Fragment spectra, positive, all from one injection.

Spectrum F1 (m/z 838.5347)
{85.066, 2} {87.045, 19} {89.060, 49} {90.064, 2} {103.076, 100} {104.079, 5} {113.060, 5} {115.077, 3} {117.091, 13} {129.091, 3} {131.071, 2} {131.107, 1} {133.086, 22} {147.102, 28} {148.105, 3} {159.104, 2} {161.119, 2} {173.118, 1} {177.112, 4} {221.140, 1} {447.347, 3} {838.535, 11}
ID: Ion C38H80NO18+, likely [M+NH4]+ of C38H76O18; structure open. (p = 0.75). It comes off at 4.1 min.
Peak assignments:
- 87.045 = C4H7O2+
- 89.060 = C4H9O2+
- 103.076 = C5H11O2+
- 113.060 = C6H9O2+
- 117.091 = C6H13O2+
- 147.102 = C7H15O3+
- 177.112 = C8H17O4+
- 838.535 = C38H80NO18+ precursor
Candidates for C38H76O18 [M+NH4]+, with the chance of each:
- C=CCOCCOCCOCCOCCOCCOCCOCCOCCOCCOCCOCCOCCOCCOCCOCCOCCOCCOC (0.32)
- C=COCCCOCCOCCOCCOCCOCCOCCOCCOCCOCCOCCOCCOCCOCCOCCOCCOCCOC (0.05)
- not listed (0.63)

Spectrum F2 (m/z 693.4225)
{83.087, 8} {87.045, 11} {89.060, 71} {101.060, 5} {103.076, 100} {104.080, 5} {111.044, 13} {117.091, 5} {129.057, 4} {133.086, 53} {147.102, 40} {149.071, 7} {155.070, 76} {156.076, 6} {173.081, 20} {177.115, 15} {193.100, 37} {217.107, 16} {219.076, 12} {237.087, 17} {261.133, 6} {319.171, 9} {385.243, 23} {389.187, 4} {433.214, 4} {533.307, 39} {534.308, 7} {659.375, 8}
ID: Ion C31H65O16+, likely [M+H]+ of C31H64O16; structure open. (p = 0.70). It comes off at 4.1 min.
Peak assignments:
- 83.087 = C6H11+
- 87.045 = C4H7O2+
- 89.060 = C4H9O2+
- 101.060 = C5H9O2+
- 103.076 = C5H11O2+
- 111.044 = C6H7O2+
- 117.091 = C6H13O2+
- 147.102 = C7H15O3+
- 173.081 = C8H13O4+
- 193.100 = C15H13+
- 217.107 = C10H17O5+
- 261.133 = C12H21O6+
- 319.171 = C22H23O2+
- 385.243 = C17H37O9+
Candidates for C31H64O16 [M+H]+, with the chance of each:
- COCCOCCOCCOCCOCCOCCOCCOCCOCCOCCOCCOCCOCCOCCOCCO (0.42)
- not listed (0.58)

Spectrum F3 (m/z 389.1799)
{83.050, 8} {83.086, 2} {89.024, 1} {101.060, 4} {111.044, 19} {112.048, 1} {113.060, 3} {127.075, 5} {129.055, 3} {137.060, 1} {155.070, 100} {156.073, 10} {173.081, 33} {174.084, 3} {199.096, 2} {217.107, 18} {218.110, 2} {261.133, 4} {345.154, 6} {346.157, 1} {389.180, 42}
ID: Tentative composition C18H29O9+. May be an in-source fragment. (p = 0.85). It comes off at 4.1 min.
Peak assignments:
- 83.050 = C5H7O+
- 111.044 = C6H7O2+
- 127.075 = C7H11O2+
- 173.081 = C8H13O4+
- 217.107 = C10H17O5+ loss of C8H12O4
- 261.133 = C12H21O6+ loss of C6H8O3
- 345.154 = C16H25O8+ loss of C2H4O
- 389.180 = C18H29O9+ precursor

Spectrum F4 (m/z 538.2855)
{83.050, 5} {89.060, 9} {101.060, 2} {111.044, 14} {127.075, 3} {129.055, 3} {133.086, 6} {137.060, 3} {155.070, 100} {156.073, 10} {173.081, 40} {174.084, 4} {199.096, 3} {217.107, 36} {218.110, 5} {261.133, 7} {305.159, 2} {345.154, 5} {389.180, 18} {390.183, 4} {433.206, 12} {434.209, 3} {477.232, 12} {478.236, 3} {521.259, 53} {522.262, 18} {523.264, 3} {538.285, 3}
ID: Ion C24H44NO12+, likely [M+NH4]+ of C24H40O12; structure open. Likely class: Carboxylic acids and derivatives. (p = 0.88). It comes off at 4.2 min.
Peak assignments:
- 83.050 = C5H7O+
- 89.060 = C4H9O2+
- 111.044 = C6H7O2+
- 173.081 = C8H13O4+
- 217.107 = C10H17O5+
- 261.133 = C12H21O6+
- 345.154 = C16H25O8+ loss of C8H19NO4
- 389.180 = C18H29O9+ loss of C6H15NO3
- 433.206 = C20H33O10+ loss of C4H11NO2
- 477.232 = C22H37O11+ loss of C2H7NO
- 521.259 = C24H41O12+ loss of NH3
- 538.285 = C24H44NO12+ precursor

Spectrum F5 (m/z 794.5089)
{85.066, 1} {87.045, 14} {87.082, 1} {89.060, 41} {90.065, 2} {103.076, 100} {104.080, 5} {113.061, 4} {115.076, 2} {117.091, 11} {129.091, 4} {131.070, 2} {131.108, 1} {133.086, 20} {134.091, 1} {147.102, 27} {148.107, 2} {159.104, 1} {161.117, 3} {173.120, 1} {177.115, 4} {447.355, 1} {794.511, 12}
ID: Tentative composition C36H76NO17+. (p = 0.78). It comes off at 4.1 min.
Peak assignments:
- 87.045 = C4H7O2+
- 89.060 = C4H9O2+
- 103.076 = C5H11O2+
- 113.061 = C6H9O2+
- 117.091 = C6H13O2+
- 147.102 = C7H15O3+
- 794.511 = C36H76NO17+ precursor
Candidates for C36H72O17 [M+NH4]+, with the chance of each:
- C=CCOCCOCCOCCOCCOCCOCCOCCOCCOCCOCCOCCOCCOCCOCCOCCOCCOC (0.39)
- C=COCCCOCCOCCOCCOCCOCCOCCOCCOCCOCCOCCOCCOCCOCCOCCOCCOC (0.06)
- not listed (0.55)

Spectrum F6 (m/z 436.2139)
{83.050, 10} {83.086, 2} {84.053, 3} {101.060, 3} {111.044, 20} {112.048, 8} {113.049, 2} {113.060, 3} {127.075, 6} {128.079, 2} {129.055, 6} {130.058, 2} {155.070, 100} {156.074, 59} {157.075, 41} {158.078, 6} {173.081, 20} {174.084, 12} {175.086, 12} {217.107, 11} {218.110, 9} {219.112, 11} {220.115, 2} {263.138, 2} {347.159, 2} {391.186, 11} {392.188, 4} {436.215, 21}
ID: Reads as magnesium adduct ion (MgC16H34N3O9+). (p = 0.76). It comes off at 4.1 min.

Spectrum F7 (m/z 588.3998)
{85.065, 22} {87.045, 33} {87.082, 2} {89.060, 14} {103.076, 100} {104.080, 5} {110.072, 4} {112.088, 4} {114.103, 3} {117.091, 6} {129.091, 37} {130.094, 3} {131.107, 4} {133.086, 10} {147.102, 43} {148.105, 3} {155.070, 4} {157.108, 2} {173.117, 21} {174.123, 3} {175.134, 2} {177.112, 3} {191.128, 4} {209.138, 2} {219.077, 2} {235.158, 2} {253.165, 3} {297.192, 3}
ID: Ion C27H58NO12+, likely [M+NH4]+ of C27H54O12; structure open. (p = 0.88). It comes off at 4.1 min.
Peak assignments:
- 85.065 = C5H9O+
- 87.045 = C4H7O2+
- 89.060 = C4H9O2+
- 103.076 = C5H11O2+
- 117.091 = C6H13O2+
- 129.091 = C7H13O2+
- 131.107 = C7H15O2+
- 147.102 = C7H15O3+
- 173.117 = C9H17O3+
- 191.128 = C9H19O4+

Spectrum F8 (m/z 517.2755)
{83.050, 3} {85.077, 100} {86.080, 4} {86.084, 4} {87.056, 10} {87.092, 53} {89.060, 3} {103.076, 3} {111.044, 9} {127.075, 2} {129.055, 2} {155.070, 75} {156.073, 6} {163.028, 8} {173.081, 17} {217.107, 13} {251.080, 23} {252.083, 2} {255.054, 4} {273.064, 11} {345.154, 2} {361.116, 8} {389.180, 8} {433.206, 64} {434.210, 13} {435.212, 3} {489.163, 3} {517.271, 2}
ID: Small ions: 87.092 C4H11N2+, 87.056 C3H7N2O+, 85.077 C4H9N2+. It comes off at 4.1 min.

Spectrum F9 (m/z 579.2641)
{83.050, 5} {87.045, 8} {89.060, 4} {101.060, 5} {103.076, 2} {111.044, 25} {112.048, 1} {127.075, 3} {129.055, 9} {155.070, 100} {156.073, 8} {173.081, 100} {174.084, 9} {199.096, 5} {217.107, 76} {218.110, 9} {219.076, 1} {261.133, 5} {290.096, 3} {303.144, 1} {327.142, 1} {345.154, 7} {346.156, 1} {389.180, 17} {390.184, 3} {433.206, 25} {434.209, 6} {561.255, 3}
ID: Ion C26H43O14+, likely [M+H]+ of C26H42O14; structure open. (p = 0.72). It comes off at 4.1 min.
Peak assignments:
- 83.050 = C5H7O+
- 87.045 = C4H7O2+
- 101.060 = C5H9O2+
- 111.044 = C6H7O2+
- 129.055 = C6H9O3+
- 173.081 = C8H13O4+
- 199.096 = C10H15O4+
- 217.107 = C10H17O5+
- 261.133 = C12H21O6+
- 345.154 = C16H25O8+
- 389.180 = C18H29O9+ loss of C8H14O5
- 433.206 = C20H33O10+ loss of C6H10O4
Candidates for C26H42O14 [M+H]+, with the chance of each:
- O=C(O)CCCCC(=O)OCCOCCOC(=O)CCCCC(=O)OCCOCCOC(=O)CCCCC(=O)O (in silico) (0.18)
- not listed (0.82)

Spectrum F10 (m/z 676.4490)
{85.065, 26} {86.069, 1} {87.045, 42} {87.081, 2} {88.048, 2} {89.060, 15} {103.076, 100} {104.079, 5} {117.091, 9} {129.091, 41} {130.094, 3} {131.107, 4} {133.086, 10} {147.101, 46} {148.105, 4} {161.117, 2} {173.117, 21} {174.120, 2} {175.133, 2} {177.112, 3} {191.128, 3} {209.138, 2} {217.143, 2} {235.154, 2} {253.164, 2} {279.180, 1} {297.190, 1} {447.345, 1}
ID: Ion C31H66NO14+, likely [M+NH4]+ of C31H62O14; structure open. (p = 0.89). It comes off at 4.2 min.
Peak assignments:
- 85.065 = C5H9O+
- 87.045 = C4H7O2+
- 89.060 = C4H9O2+
- 103.076 = C5H11O2+
- 117.091 = C6H13O2+
- 129.091 = C7H13O2+
- 131.107 = C7H15O2+
- 147.101 = C7H15O3+
- 173.117 = C9H17O3+

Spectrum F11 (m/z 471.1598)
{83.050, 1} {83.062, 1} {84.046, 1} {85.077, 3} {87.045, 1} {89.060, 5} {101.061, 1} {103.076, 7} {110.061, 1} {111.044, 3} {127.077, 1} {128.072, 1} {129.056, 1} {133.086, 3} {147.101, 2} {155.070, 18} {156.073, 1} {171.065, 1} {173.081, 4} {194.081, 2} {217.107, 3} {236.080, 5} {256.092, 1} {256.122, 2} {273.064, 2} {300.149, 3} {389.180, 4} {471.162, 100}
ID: Small ions: 128.072 C6H10NO2+, 127.077 C7H11O2+, 110.061 C6H8NO+, 89.060 C4H9O2+, 87.045 C4H7O2+, 85.077 C4H9N2+, 84.046 C4H6NO+, 83.062 C4H7N2+. Candidate ion formulas, none certain: C14H28N6O10P+ (100% of fragment height). It comes off at 4.1 min.

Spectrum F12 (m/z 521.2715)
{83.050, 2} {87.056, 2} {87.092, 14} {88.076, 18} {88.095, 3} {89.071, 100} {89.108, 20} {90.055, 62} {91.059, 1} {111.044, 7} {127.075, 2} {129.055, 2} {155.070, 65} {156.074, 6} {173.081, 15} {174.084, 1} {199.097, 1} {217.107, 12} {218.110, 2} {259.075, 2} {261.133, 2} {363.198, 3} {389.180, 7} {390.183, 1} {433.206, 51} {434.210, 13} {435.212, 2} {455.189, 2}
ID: Small ions: 90.055 C3H8NO2+, 89.108 C4H13N2+, 89.071 C3H9N2O+, 88.076 C4H10NO+, 87.092 C4H11N2+. It comes off at 4.1 min.

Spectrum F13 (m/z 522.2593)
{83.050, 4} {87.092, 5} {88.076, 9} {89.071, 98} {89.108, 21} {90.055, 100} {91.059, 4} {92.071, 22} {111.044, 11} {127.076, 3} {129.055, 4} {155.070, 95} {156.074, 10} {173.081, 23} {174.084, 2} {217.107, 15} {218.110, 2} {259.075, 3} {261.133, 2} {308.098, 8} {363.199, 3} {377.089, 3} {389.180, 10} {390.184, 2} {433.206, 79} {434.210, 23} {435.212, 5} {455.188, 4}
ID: Tentative composition C23H40NO12+. A better scan would help confirm this. (p = 0.62). It comes off at 4.1 min.
Peak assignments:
- 111.044 = C6H7O2+
- 173.081 = C8H13O4+
- 217.107 = C10H17O5+
- 308.098 = C11H18NO9+
- 389.180 = C18H29O9+ loss of C5H11NO3
- 433.206 = C20H33O10+ loss of C3H7NO2

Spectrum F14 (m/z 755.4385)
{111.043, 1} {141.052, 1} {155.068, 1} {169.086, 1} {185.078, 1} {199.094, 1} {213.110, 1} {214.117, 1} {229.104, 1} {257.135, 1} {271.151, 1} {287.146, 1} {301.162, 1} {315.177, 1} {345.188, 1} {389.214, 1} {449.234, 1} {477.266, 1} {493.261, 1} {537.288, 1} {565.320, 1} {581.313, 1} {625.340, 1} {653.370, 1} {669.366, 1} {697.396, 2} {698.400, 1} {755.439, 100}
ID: Ion C34H68NaO16+, likely [M+Na]+ of C34H68O16; structure open. (p = 0.71). It comes off at 4.1 min.
Peak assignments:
- 141.052 = C5H10NaO3+
- 185.078 = C7H14NaO4+
- 199.094 = C8H16NaO4+
- 213.110 = C9H18NaO4+
- 229.104 = C9H18NaO5+
- 449.234 = C19H38NaO10+
- 477.266 = C21H42NaO10+
- 493.261 = C21H42NaO11+
- 537.288 = C23H46NaO12+
- 565.320 = C25H50NaO12+ loss of C9H18O4
- 581.313 = C25H50NaO13+ loss of C9H18O3
- 625.340 = C27H54NaO14+ loss of C7H14O2
- 755.439 = C34H68NaO16+ precursor
Candidates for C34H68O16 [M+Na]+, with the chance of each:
- C=CCOCCOCCOCCOCCOCCOCCOCCOCCOCCOCCOCCOCCOCCOCCOCCOC (0.41)
- C=COCCCOCCOCCOCCOCCOCCOCCOCCOCCOCCOCCOCCOCCOCCOCCOC (0.03)
- not listed (0.56)

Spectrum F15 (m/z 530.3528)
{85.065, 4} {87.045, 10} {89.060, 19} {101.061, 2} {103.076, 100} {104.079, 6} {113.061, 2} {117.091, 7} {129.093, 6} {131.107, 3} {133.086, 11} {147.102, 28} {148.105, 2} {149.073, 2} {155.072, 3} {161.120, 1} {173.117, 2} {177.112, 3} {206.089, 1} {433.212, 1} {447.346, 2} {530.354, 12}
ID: Tentatively C=CCOCCOCCOCCOCCOCCOCCOCCOCCOCCOCCOC (C24H48O11, [M+NH4]+). Likely class: Organooxygen compounds. (p = 0.55). It comes off at 4.2 min.
Peak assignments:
- 87.045 = C4H7O2+
- 89.060 = C4H9O2+
- 103.076 = C5H11O2+
- 117.091 = C6H13O2+
- 129.093 = C7H13O2+
- 147.102 = C7H15O3+
- 530.354 = C24H52NO11+ precursor
Candidates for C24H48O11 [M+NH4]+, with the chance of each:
- C=CCOCCOCCOCCOCCOCCOCCOCCOCCOCCOCCOC (0.55)
- C=COCCCOCCOCCOCCOCCOCCOCCOCCOCCOCCOC (0.03)
- not listed (0.42)

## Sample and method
Organism: Homo sapiens
Acquired on: Q Exactive
Study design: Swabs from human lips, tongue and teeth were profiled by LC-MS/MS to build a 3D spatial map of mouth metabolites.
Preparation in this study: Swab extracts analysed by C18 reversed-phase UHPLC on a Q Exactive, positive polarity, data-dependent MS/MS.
Material: mouth swab
Method: C18 RP-UHPLC, Q Exactive, positive mode
Data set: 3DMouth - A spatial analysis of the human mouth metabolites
Tags: Human, Swab, Mouth, Teeth
